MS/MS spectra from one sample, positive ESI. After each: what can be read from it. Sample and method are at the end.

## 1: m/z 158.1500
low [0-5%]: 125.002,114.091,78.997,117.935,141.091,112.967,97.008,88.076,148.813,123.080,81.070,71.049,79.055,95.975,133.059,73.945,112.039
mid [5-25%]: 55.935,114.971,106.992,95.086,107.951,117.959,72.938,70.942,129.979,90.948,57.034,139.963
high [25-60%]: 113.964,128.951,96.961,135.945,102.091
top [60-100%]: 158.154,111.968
No formula scored well. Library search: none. Observed at 39 s.

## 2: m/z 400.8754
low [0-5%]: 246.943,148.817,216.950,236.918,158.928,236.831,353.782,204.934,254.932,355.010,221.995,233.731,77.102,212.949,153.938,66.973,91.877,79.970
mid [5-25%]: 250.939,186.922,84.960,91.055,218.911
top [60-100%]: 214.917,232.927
Reads as inorganic or metal-containing ion. Observed at 72 s.

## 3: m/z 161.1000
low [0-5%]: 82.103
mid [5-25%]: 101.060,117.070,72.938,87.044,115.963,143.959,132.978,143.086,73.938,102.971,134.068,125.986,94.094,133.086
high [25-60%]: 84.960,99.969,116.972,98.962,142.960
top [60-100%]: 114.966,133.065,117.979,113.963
No formula scored well. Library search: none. Observed at 50 s.

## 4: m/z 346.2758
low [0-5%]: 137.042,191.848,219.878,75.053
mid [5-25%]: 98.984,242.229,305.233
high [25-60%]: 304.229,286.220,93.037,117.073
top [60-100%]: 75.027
Losses from the precursor: C3H6 to 304.229. Ranked ion formulas (unconfirmed): C19H40NO2S+ (score 0.11, explains 72%). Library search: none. Observed at 59 s.

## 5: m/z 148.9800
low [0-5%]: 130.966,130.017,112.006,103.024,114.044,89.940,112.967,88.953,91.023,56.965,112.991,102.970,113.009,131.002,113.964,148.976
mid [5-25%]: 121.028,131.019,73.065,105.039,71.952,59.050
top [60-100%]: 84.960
No formula scored well. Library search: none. Observed at 68 s.

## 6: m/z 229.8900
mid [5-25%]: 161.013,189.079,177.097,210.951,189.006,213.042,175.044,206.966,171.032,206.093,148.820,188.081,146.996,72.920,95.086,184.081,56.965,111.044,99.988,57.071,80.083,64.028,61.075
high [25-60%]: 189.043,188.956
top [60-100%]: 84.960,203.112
No formula scored well. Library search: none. Observed at 68 s.

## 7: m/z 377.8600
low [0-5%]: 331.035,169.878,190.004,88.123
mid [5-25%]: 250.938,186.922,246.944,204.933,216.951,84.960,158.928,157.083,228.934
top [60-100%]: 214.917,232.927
Reads as inorganic or metal-containing ion. Observed at 69 s.

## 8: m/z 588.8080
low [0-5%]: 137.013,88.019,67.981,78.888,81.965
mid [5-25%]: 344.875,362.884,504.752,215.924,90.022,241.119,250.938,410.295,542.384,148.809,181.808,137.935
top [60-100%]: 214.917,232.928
Reads as inorganic or metal-containing ion. Observed at 70 s.

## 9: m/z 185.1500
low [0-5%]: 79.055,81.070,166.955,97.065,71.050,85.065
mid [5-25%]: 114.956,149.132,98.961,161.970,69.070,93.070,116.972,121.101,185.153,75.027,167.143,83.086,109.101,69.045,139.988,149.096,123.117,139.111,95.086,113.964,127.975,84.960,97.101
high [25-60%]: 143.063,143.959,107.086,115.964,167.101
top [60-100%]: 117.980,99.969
No formula scored well. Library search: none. Observed at 52 s.

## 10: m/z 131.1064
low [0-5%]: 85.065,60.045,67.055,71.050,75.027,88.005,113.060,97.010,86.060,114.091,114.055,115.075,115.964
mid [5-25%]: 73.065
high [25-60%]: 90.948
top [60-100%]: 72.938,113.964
Ion C7H15O2+, likely [M+H]+ of C7H14O2; structure open. Much of the strong signal is not assigned to this ion. Observed at 28 s.

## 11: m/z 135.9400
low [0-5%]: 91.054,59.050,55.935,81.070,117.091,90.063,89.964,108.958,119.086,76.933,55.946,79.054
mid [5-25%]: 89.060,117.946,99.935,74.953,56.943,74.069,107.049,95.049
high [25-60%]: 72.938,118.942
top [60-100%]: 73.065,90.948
No formula scored well. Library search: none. Observed at 61 s.

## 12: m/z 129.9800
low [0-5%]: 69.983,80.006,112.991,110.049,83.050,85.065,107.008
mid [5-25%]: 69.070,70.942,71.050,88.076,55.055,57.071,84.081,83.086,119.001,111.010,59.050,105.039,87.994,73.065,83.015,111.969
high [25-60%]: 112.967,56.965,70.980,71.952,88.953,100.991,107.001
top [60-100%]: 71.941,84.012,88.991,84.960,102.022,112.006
No formula scored well. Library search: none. Observed at 69 s.

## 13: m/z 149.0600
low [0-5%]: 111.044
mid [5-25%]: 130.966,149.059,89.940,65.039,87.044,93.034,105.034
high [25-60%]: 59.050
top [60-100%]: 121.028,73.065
The ion is C9H9O2+. Observed at 50 s.

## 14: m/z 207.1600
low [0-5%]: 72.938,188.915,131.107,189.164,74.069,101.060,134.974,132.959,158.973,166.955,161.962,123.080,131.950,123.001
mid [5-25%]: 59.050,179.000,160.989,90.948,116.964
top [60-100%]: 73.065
Fragments with one fitting formula: 73.065 C4H9O+, 59.050 C3H7O+. No formula scored well. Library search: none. Observed at 47 s.

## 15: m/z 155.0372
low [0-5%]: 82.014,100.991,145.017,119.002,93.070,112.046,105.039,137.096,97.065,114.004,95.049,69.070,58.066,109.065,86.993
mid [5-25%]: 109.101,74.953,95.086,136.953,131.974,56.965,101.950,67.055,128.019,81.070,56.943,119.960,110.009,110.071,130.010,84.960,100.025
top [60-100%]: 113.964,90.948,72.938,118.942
Fragments with one fitting formula: 67.055 C5H7+. No formula scored well. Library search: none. Observed at 66 s.

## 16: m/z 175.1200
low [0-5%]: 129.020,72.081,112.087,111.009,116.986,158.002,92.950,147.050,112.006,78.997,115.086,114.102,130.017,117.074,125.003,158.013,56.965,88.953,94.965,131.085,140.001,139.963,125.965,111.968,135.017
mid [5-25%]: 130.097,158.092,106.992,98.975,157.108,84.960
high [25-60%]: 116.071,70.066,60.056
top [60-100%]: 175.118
Fragments with one fitting formula: 158.092 C6H12N3O2+, 130.097 C5H12N3O+, 116.071 C5H10NO2+, 72.081 C4H10N+, 70.066 C4H8N+. Often a marker: 70.066 (proline immonium); isomers are possible. No formula scored well. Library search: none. Observed at 75 s.

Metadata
Organisms in the study include: Bacteria, Fungi
MS platform: Q Exactive Plus
Study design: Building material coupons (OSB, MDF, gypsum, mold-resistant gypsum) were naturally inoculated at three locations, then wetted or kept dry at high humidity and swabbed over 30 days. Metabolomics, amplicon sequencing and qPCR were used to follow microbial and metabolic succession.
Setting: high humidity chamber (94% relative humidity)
Material: building material coupon swab
Data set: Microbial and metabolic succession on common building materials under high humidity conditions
